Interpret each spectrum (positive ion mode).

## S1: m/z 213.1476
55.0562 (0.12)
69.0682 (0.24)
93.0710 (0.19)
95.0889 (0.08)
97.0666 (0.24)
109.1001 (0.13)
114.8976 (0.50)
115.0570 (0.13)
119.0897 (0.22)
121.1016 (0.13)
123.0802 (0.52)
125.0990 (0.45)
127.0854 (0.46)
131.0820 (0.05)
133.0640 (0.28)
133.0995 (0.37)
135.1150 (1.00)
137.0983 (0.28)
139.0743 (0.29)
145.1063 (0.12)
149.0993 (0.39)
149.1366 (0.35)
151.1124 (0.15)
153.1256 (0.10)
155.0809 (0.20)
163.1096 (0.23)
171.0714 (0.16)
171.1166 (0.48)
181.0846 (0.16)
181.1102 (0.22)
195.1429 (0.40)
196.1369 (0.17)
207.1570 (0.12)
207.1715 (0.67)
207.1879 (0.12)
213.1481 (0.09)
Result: Losses from the precursor: C2H4O2 to 153.1256. Low-mass fragments fit 121.1016 C9H13+. Retention time: 0.5 min.

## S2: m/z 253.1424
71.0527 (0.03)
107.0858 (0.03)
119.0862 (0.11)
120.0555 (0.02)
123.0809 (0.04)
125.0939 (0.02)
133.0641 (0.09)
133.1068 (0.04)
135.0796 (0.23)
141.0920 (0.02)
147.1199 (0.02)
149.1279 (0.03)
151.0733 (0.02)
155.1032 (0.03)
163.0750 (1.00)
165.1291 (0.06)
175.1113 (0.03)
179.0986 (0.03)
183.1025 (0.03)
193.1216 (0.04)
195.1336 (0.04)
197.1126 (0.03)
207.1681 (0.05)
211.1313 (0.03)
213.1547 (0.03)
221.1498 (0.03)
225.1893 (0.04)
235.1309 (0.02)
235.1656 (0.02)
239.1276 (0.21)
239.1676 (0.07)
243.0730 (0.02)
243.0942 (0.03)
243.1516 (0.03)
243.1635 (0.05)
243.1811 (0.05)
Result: Best ion formula, uncertain: C14H21O4+. The call may need more than this one scan. (p = 0.75). Retention time: 0.5 min.
Peak formulas, by exact mass: 119.0862 C9H11+ | 133.0641 C9H9O+ | 163.0750 C10H11O2+ (C4H10O2 lost) | 239.1276 C13H19O4+ (CH2 lost)

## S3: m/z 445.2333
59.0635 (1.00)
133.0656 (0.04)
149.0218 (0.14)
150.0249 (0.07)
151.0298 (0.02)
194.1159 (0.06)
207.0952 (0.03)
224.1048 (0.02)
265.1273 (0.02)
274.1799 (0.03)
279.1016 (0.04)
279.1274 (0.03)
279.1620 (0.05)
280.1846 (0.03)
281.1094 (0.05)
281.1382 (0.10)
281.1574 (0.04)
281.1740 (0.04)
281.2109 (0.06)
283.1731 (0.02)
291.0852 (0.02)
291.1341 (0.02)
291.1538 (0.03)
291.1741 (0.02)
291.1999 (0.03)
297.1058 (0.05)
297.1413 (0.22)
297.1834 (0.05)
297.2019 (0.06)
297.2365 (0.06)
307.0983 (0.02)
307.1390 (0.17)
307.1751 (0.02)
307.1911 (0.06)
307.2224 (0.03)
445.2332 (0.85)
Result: Ion formula C24H33N2O6+; adduct and structure open. Another ion of the same compound would help confirm this. Retention time: 0.5 min.

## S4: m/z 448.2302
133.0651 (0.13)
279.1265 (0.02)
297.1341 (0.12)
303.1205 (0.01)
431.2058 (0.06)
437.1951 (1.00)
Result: Best ion formula, uncertain: C24H34NO7+. This scan alone may not settle the call. Much of the strong signal is not assigned to this ion. Retention time: 0.6 min.

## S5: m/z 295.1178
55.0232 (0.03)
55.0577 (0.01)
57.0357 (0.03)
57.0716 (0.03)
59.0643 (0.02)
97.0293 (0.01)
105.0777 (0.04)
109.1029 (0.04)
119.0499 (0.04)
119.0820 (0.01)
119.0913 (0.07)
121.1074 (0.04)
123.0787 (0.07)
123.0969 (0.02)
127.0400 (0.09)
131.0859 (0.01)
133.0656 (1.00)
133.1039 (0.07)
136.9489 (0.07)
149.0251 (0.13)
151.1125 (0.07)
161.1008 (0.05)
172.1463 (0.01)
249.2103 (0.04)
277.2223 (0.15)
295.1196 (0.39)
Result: Losses from the precursor: C6H10O5 to 133.0656. Low-mass fragments fit 151.1125 C10H15O+, 127.0400 C6H7O3+. Retention time: 0.6 min.

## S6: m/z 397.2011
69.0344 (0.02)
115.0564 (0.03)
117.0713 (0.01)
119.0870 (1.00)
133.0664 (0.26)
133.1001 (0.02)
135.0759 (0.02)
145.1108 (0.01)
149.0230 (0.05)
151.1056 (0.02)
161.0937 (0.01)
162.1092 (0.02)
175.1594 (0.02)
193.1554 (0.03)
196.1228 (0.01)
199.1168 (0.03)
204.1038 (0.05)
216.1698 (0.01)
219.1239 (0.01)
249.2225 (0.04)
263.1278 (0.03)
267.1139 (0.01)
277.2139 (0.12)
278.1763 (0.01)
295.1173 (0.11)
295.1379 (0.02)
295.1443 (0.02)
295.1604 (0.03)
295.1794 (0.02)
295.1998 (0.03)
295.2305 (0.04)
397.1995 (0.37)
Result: Ion formula C24H29O5+; adduct and structure open. This scan alone may not settle the call. (p = 0.94). Retention time: 0.6 min.
Peak formulas, by exact mass: 119.0870 C9H11+ | 149.0230 C8H5O3+ | 397.1995 precursor
Structure candidates for C24H30O6 [M+H-H2O]+, most likely first: Dimethyldibenzylidene sorbitol, Cc1ccc(C2OC3COC(c4ccc(C)c(C)c4)OC3C(C(O)CO)O2)cc1C: 0.17 | Cc1ccc(C)c(C2OC3COC(c4cc(C)ccc4C)OC3C(C(O)CO)O2)c1: 0.06 | other: 0.77

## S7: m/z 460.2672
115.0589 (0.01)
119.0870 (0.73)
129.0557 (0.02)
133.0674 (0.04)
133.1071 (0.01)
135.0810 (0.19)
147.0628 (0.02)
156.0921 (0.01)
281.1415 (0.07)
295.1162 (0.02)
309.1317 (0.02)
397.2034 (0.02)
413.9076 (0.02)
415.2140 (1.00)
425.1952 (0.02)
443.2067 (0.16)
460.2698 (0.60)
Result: Best ion formula, uncertain: C26H38NO6+. (p = 0.59). Retention time: 0.6 min.
Peak formulas, by exact mass: 119.0870 C9H11+ | 135.0810 C9H11O+ | 415.2140 C24H31O6+ (C2H7N lost) | 460.2698 precursor

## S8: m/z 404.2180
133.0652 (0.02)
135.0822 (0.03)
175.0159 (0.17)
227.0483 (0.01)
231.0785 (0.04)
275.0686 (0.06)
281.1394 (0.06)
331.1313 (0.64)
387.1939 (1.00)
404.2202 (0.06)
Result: Reads as metal adduct ion. (p = 0.57). Retention time: 0.7 min.

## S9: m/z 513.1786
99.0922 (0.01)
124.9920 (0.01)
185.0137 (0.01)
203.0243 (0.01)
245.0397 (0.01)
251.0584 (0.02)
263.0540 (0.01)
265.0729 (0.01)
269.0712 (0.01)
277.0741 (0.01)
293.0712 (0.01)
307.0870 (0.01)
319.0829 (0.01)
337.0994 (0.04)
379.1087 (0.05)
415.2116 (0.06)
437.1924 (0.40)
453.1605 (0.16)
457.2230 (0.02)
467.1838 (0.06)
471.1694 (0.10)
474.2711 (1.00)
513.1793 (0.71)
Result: Losses from the precursor: C2H2O to 471.1694, C2H4O2 to 453.1605. Retention time: 0.7 min.

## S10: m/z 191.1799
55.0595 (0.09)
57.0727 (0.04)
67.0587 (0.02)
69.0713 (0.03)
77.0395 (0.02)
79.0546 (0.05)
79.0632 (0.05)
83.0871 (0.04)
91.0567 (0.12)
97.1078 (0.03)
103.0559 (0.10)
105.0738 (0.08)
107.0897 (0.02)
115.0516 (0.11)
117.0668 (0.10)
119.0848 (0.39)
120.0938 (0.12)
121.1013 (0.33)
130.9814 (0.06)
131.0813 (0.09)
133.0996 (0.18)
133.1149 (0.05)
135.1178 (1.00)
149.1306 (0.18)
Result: Ion formula C14H23+; adduct and structure open. This scan alone may not settle the call. (p = 0.98). Retention time: 0.8 min.
Peak formulas, by exact mass: 79.0546 C6H7+ | 119.0848 C9H11+ (C5H12 lost) | 120.0938 C9H12+• | 121.1013 C9H13+ (C5H10 lost) | 135.1178 C10H15+ (C4H8 lost)

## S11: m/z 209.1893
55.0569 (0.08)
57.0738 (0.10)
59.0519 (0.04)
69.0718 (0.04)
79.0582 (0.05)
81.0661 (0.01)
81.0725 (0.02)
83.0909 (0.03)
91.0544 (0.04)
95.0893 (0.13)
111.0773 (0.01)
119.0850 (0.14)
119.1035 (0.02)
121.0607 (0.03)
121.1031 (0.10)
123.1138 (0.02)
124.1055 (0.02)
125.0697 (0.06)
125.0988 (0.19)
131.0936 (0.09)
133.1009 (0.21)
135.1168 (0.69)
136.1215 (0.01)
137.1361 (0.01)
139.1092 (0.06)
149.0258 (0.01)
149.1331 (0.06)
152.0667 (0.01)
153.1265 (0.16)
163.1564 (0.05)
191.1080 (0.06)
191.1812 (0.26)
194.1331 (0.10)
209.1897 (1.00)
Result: Ion formula C14H25O+; adduct and structure open. Retention time: 0.8 min.

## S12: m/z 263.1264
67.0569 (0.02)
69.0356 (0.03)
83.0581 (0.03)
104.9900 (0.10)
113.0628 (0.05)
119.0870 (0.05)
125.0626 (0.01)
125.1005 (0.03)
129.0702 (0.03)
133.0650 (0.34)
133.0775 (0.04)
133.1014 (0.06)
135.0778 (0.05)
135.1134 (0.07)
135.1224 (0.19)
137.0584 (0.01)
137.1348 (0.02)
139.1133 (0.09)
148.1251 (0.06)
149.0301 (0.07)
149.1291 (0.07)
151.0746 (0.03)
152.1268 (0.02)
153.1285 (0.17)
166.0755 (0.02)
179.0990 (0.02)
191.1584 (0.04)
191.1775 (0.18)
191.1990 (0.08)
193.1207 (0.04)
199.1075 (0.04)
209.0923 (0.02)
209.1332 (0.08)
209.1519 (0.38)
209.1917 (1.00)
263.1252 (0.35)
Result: Best ion formula, uncertain: C15H19O4+. This scan alone may not settle the call. Much of the strong signal is not assigned to this ion. Retention time: 0.8 min.

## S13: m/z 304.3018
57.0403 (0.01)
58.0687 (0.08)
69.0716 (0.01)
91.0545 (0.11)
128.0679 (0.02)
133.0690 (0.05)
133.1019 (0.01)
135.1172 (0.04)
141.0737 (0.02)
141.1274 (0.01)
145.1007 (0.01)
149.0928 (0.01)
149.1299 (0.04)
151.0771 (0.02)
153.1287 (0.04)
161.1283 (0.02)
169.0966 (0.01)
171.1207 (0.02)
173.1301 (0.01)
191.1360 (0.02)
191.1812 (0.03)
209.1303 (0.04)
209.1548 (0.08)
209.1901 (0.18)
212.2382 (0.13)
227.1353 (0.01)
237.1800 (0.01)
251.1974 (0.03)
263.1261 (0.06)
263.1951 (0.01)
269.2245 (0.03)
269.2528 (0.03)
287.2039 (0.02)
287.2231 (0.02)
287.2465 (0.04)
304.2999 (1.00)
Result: Best ion formula, uncertain: C21H38N+. This scan alone may not settle the call. Retention time: 0.8 min.

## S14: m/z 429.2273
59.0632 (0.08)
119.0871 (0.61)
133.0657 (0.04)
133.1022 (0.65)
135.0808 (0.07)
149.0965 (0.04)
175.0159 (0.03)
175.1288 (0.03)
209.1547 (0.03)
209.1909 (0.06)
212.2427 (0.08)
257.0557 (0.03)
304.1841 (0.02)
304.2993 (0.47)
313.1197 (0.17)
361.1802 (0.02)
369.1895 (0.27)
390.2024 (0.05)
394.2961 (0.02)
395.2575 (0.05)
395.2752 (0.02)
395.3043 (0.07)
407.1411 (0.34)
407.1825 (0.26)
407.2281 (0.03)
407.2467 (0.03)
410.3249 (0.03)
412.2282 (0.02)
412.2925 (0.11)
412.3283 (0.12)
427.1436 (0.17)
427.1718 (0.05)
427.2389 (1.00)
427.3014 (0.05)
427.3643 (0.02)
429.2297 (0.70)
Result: Best ion formula, uncertain: C25H33O6+. This scan alone may not settle the call. Much of the strong signal is not assigned to this ion. Retention time: 0.8 min.

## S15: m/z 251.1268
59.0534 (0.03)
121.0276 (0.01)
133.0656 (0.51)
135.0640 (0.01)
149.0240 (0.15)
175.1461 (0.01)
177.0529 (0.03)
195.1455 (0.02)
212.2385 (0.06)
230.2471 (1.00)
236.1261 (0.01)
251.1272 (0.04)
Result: Best ion formula, uncertain: C14H19O4+. This scan alone may not settle the call. Much of the strong signal is not assigned to this ion. Retention time: 0.9 min.

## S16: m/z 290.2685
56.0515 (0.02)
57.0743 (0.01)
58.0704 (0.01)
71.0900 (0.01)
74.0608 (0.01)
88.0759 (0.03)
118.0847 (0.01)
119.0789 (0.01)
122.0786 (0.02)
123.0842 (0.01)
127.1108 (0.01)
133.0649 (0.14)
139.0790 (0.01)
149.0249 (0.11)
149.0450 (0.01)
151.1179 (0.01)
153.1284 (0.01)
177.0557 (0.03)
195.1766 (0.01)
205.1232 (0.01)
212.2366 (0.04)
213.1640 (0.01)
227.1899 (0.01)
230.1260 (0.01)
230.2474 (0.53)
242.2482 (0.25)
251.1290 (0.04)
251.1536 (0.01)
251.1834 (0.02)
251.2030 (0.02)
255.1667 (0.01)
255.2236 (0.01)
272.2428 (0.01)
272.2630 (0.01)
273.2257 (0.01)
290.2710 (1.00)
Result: Best ion formula, uncertain: C16H36NO3+. (p = 0.88). Retention time: 0.9 min.
Peak formulas, by exact mass: 88.0759 C4H10NO+ | 212.2366 C14H30N+ (C2H6O3 lost) | 230.2474 C14H32NO+ (C2H4O2 lost) | 242.2482 C15H32NO+ (CH4O2 lost) | 290.2710 precursor
Structure candidates for C16H36NO3 [M]+, most likely first: dodecyl-hydroxy-bis(2-hydroxyethyl)azanium, CCCCCCCCCCCC[N+](O)(CCO)CCO: 0.07 | CCCCCCCCCCCC[N+](CO)(CO)CCO (in silico): 0.06 | other: 0.87

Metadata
Organism or sample type: Mus musculus
Method: QTOF positive mode
Material: retinal tissue
Sex: female
Time: 1 year old
Project: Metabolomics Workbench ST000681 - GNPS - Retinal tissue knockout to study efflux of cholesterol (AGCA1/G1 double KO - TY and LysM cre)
